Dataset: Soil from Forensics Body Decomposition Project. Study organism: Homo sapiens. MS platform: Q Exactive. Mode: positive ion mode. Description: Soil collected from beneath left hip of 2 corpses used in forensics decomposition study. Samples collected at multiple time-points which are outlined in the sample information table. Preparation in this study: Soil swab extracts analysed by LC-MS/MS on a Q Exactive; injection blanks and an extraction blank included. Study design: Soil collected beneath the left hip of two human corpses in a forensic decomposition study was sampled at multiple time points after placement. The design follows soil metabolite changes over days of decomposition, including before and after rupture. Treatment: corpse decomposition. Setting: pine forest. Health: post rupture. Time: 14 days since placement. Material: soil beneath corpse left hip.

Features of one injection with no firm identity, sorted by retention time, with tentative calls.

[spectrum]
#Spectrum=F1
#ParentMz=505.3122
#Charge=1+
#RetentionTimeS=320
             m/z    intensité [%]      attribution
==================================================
         81.0704                2          C6H9+
         83.0862                1
         93.0703                2
         95.0859                2         C7H11+
         97.1015                1
        105.0701                1
        107.0858                1
        109.1016                1
        119.0856                1
        121.1013                1
        125.0959                1
        133.1011                1
        195.0992                1
        211.0939               46     C9H16NaO4+
        212.0974                5
        270.3152                6
        271.3183                1
        277.2162                1
        317.2083               30    C18H30NaO3+
        318.2115                7
        319.2238                5    C18H32NaO3+
        333.2029                2
        335.2191                3    C18H32NaO4+
        405.2249                2
        505.3131              100      precursor
Assignment: C27H46NaO7+; most likely C27H46O7 as [M+Na]+. No structure assigned. (p = 0.75)

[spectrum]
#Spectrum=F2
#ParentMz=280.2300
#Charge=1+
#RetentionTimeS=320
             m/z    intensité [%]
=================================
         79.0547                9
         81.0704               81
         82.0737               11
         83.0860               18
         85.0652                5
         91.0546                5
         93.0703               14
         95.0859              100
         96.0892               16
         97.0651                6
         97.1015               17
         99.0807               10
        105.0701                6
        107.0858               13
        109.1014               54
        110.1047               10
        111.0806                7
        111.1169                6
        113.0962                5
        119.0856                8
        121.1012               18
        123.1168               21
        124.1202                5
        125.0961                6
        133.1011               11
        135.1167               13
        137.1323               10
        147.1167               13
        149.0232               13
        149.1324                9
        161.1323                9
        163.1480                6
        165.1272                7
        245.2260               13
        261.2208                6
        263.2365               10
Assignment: By mass alone: 79.0547 C6H7+. Formula: undetermined. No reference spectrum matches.

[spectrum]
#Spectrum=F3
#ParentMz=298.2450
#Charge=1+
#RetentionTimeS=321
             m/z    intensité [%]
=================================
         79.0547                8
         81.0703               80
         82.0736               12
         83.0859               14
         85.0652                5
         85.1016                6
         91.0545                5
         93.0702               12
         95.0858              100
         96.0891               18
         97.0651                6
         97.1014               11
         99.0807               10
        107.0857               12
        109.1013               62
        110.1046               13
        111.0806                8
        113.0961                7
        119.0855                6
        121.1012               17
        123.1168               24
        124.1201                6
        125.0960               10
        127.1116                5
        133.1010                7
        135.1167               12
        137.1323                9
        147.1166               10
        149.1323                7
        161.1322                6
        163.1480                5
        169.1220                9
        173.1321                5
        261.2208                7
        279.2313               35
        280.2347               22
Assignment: Ion formula C18H33O3+; adduct and structure open. The selected precursor is its M+1 isotope peak. (p = 0.98)

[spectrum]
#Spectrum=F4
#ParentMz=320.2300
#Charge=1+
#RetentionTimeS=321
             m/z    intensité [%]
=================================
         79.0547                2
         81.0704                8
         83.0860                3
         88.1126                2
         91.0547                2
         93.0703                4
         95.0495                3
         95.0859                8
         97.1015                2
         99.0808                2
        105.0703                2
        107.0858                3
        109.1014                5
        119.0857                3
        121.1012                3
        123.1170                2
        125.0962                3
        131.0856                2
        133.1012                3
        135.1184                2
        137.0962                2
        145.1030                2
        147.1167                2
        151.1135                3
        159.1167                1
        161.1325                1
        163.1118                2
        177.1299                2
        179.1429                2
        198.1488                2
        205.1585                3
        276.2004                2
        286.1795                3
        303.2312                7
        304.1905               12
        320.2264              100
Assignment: By mass alone: 137.0962 C9H13O+, 123.1170 C9H15+, 119.0857 C9H11+, 109.1014 C8H13+, 107.0858 C8H11+, 105.0703 C8H9+, 99.0808 C6H11O+, 97.1015 C7H13+, 95.0859 C7H11+, 95.0495 C6H7O+, 93.0703 C7H9+, 91.0547 C7H7+, 88.1126 C5H14N+, 83.0860 C6H11+, 81.0704 C6H9+, 79.0547 C6H7+. Formula: undetermined. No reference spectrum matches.

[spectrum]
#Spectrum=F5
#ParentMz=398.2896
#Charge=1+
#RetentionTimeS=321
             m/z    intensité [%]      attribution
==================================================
         81.0704                7          C6H9+
         83.0860                5         C6H11+
         84.0449               49        C4H6NO+
         85.0289               14        C4H5O2+
         85.0481                2
         93.0703                3
         95.0859                8         C7H11+
         97.1015                5         C7H13+
        102.0553               32       C4H8NO2+
        107.0858                3
        109.1014                4         C8H13+
        121.1013                6
        125.0962                3
        130.0499               97       C5H8NO3+
        131.0534                6
        135.1168                5        C10H15+
        148.0603              100      C5H10NO4+
        149.0639                7
        149.1324                2
        189.1120                3
        251.2366                4
        398.2882                3      precursor
Assignment: A weak lead: FA 17:1 amide of glutamic acid, C22H39NO5, [M+H]+. (p = 0.52)

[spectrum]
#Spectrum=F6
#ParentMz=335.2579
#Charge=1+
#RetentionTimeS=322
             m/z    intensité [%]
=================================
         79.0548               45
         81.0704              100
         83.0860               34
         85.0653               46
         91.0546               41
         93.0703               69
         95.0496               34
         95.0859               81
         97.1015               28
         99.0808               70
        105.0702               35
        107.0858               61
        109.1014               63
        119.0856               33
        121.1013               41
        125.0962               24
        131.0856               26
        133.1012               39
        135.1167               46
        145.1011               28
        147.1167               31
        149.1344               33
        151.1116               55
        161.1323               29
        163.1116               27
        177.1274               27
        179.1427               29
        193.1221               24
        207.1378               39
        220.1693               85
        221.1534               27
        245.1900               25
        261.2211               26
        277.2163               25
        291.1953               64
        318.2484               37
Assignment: By mass alone: 161.1323 C12H17+, 147.1167 C11H15+, 145.1011 C11H13+, 135.1167 C10H15+, 131.0856 C10H11+, 119.0856 C9H11+, 109.1014 C8H13+, 107.0858 C8H11+, 105.0702 C8H9+, 99.0808 C6H11O+, 97.1015 C7H13+, 95.0859 C7H11+, 95.0496 C6H7O+, 93.0703 C7H9+, 91.0546 C7H7+, 85.0653 C5H9O+, 83.0860 C6H11+, 81.0704 C6H9+, 79.0548 C6H7+. Often a marker: 91.0546 (benzyl or tropylium); isomers are possible. Formula: undetermined. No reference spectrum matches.

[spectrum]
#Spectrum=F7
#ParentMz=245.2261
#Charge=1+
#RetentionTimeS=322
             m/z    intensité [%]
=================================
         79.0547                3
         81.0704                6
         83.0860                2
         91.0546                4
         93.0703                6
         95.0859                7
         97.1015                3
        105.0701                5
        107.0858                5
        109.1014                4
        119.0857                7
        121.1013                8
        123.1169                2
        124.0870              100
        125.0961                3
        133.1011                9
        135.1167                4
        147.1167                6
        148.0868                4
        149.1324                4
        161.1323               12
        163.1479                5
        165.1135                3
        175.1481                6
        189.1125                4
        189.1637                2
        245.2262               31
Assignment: Ion formula C18H29+; adduct and structure open. Much of the strong signal is not assigned to this ion.

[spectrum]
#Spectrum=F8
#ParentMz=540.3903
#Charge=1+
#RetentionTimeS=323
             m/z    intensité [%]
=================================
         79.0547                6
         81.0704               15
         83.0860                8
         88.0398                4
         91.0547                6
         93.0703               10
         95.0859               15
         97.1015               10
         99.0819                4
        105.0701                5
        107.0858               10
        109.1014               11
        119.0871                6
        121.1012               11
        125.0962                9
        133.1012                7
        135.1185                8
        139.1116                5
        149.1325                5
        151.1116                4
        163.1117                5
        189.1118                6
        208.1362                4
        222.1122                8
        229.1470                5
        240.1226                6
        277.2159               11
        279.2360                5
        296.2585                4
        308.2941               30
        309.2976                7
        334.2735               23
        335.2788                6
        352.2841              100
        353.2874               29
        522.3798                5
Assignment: Tentative formulas, best first: C30H54NO7+ (score 0.89, explains 82%). If right, neutral C30H53NO7, [M+H]+. If C30H54NO7+: fragment formulas: 522.3798 C30H52NO6+, 352.2841 C21H38NO3+, 334.2735 C21H36NO2+, 308.2941 C20H38NO+, 296.2585 C18H34NO2+, 277.2159 C18H29O2+, 240.1226 C12H18NO4+, 222.1122 C12H16NO3+, 189.1118 C9H17O4+, 163.1117 C11H15O+, 151.1116 C10H15O+, 149.1325 C11H17+, 139.1116 C9H15O+, 109.1014 C8H13+, 107.0858 C8H11+, 105.0701 C8H9+, 97.1015 C7H13+, 95.0859 C7H11+, 93.0703 C7H9+, 91.0547 C7H7+, 88.0398 C3H6NO2+, 83.0860 C6H11+, 81.0704 C6H9+, 79.0547 C6H7+. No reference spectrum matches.

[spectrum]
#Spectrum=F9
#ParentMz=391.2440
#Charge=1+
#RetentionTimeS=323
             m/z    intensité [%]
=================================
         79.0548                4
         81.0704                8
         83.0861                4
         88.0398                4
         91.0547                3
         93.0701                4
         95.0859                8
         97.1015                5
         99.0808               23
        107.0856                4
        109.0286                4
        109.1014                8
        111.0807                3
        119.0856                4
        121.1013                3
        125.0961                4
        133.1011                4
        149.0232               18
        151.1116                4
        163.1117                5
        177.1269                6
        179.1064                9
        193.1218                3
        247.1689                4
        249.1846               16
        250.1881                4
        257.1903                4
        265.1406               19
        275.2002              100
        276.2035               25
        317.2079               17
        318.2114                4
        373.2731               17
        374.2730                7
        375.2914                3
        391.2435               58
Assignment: By mass alone: 109.1014 C8H13+, 99.0808 C6H11O+, 95.0859 C7H11+, 81.0704 C6H9+. Formula: undetermined. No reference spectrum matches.

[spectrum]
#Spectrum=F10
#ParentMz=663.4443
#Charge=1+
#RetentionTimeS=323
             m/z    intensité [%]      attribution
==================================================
         81.0705                8          C6H9+
         95.0860                8         C7H11+
        109.1012                5         C8H13+
        165.0521               11     C7H10NaO3+
        191.1041               17    C10H16NaO2+
        195.0990               93     C9H16NaO3+
        196.1028                8
        207.0989               12    C10H16NaO3+
        208.1065                7
        209.1147               15    C10H18NaO3+
        221.1145               59    C11H18NaO3+
        222.1181                9
        223.0941                6    C10H16NaO4+
        234.1224               19
        235.1293                6
        237.1089                7
        247.1302               14    C13H20NaO3+
        249.1095               10    C12H18NaO4+
        250.1169                5
        251.1249               52    C12H20NaO4+
        252.1291                7
        263.1250               39    C13H20NaO4+
        264.1282                7
        267.1195                7
        277.1414                8    C14H22NaO4+
        281.1353               30    C13H22NaO5+
        317.2087               11    C18H30NaO3+
        319.2229                8
        333.2030               19    C18H30NaO4+
        334.2091               15
        335.2187              100    C18H32NaO4+
        336.2221               20
        337.2343                7    C18H34NaO4+
        351.2140               27    C18H32NaO5+
        353.2296               11    C18H34NaO5+
        663.4431               48      precursor
Assignment: C36H64NaO9+; most likely C36H64O9 as [M+Na]+. No structure assigned. (p = 0.77)

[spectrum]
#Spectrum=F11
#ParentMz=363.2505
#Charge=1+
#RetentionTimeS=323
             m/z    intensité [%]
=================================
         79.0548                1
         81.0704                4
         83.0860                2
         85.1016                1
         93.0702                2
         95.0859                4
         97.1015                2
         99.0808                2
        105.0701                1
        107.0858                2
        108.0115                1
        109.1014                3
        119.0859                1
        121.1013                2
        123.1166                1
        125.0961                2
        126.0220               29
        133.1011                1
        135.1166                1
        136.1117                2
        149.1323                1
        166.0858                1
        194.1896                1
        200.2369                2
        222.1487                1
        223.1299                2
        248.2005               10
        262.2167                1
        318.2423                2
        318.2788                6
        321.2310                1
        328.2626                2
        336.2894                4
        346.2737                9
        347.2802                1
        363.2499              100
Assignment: Ion formula C20H36NaO4+; adduct and structure open. A better scan would help confirm this.

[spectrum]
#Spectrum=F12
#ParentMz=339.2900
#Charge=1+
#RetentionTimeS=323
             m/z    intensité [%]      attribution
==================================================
         79.0548               14          C6H7+
         81.0704               76          C6H9+
         83.0860               26         C6H11+
         86.0605              100
         87.0444               10        C4H7O2+
         91.0546               13          C7H7+
         93.0703               23          C7H9+
         95.0859               78         C7H11+
         96.0892                7
         97.0651               12         C6H9O+
         97.1015               21         C7H13+
        104.0709               28
        105.0700               11          C8H9+
        107.0858               24         C8H11+
        109.1014               51         C8H13+
        111.0806                7        C7H11O+
        119.0857               19         C9H11+
        121.1012               38
        123.1168               28         C9H15+
        133.1011               25
        135.1167               24        C10H15+
        137.1323               12        C10H17+
        147.1166               18        C11H15+
        149.1323               18        C11H17+
        161.1323               23        C12H17+
        163.1479               17        C12H19+
        168.1746                7
        175.1479               13        C13H19+
        179.1792                7        C13H23+
        245.2260               44 C18H29+ (loss of C3H10O3)
        246.2292               12
        263.2365               34 C18H31O+ (loss of C3H8O2)
        264.2397                8
        296.2580                8
        297.2619                7
        322.2742               19
Assignment: Ion formula C21H39O3+; adduct and structure open. Class: Fatty Acyls. (p = 0.99)

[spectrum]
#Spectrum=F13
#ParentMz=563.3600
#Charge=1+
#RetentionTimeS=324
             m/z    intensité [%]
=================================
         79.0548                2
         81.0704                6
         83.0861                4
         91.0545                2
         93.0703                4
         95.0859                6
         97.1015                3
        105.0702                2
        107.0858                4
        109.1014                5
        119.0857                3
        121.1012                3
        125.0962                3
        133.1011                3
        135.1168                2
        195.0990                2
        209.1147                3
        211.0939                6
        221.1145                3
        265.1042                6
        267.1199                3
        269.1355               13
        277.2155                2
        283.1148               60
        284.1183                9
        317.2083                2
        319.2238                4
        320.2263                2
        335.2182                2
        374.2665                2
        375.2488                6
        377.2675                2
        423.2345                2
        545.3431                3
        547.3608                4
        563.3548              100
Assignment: By mass alone: 109.1014 C8H13+, 107.0858 C8H11+, 97.1015 C7H13+, 95.0859 C7H11+, 93.0703 C7H9+, 83.0861 C6H11+, 81.0704 C6H9+. Formula: undetermined. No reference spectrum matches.

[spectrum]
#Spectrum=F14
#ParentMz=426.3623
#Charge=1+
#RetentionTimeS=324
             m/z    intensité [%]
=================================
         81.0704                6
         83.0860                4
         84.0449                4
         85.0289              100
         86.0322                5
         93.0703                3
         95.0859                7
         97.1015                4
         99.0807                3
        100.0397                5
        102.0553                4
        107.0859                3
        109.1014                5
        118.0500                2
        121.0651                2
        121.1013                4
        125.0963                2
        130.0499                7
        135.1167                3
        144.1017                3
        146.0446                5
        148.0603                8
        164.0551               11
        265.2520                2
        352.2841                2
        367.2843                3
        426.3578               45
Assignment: By mass alone: 130.0499 C5H8NO3+, 100.0397 C4H6NO2+, 95.0859 C7H11+, 85.0289 C4H5O2+, 81.0704 C6H9+. Formula: undetermined. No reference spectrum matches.

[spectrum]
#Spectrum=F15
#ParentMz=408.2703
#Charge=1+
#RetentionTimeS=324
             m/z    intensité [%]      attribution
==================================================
         79.0547                1          C6H7+
         81.0704                4          C6H9+
         83.0860                2         C6H11+
         84.0449                8        C4H6NO+
         86.0969                3        C5H12N+
         93.0702                2          C7H9+
         95.0859                4         C7H11+
         97.1014                1         C7H13+
         99.0808                2        C6H11O+
        100.1125                1        C6H14N+
        102.0553                6       C4H8NO2+
        105.0699                1          C8H9+
        107.0858                2         C8H11+
        109.1014                3         C8H13+
        113.0349                2
        119.0855                1         C9H11+
        121.1012                2
        125.0963                1
        130.0499               16       C5H8NO3+
        132.1018                1      C6H14NO2+
        133.1011                2
        135.1166                1        C10H15+
        147.1167                1        C11H15+
        148.0603               20      C5H10NO4+
        152.0317                6     C5H7NNaO3+
        170.0422                9     C5H9NNaO4+
        221.1898                5       C15H25O+
        245.2261                1        C18H29+
        263.2372                1       C18H31O+
        275.2003                1      C18H27O2+
        291.1928                1    C16H28NaO3+
        308.2208                1   C16H31NNaO3+
        373.2762                1
        390.3077                1
        391.2943                1
        408.2713              100      precursor
Assignment: Tentatively N-Palmitoyl glutamic acid, CCCCCCCCCCCCCCCC(=O)NC(CCC(=O)O)C(=O)O or a related isomer (C21H39NO5, [M+Na]+). This ion alone may not settle the call. (p = 0.66)

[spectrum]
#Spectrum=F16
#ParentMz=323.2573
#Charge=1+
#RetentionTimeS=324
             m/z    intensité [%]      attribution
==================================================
         79.0547               36          C6H7+
         81.0704               97          C6H9+
         83.0860               72         C6H11+
         85.1016               48         C6H13+
         91.0546               18          C7H7+
         93.0702               68          C7H9+
         95.0859              100         C7H11+
         97.0651               38         C6H9O+
         97.1015               75         C7H13+
         99.0807               32        C6H11O+
        105.0701               20          C8H9+
        107.0857               67         C8H11+
        109.1013               71         C8H13+
        111.0806               33        C7H11O+
        111.1169               25         C8H15+
        119.0855               20         C9H11+
        121.1012               76
        123.1168               34         C9H15+
        125.0961               48
        133.1010               30
        135.1167               84        C10H15+
        139.1115               43        C9H15O+
        147.1166               22        C11H15+
        149.1323               66        C11H17+
        151.1115               26       C10H15O+
        153.1272               32       C10H17O+
        161.1322               18        C12H17+
        163.1478               44        C12H19+
        167.1428               23       C11H19O+
        177.1634               28        C13H21+
        181.1584               19       C12H21O+
        191.1792               20
        247.2415               86 C18H31+ (loss of H5NaO3)
        265.2520               77 C18H33O+ (loss of H3NaO2)
        277.2156               70
        283.2626               20 C18H35O2+ (loss of HNaO)
Assignment: Tentative composition C18H36NaO3+. (p = 0.78)
